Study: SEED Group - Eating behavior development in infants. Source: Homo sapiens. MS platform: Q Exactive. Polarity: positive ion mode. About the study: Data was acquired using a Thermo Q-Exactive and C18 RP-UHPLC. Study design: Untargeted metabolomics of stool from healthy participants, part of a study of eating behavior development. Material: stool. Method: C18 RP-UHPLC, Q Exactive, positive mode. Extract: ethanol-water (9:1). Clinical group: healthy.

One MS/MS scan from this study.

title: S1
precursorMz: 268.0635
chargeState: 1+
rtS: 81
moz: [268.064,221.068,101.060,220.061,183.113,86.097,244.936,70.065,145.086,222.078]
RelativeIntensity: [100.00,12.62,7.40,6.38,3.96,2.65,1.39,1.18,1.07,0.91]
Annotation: Mass differences fit CH4S to 220.061. Candidate ion formulas, none certain: C12H14NO4S+, score 0.72. If right, neutral C12H13NO4S, [M+H]+. If C12H14NO4S+: assigned ions: 220.061 C11H10NO4+, 101.060 C5H9O2+, 70.065 C4H8N+.
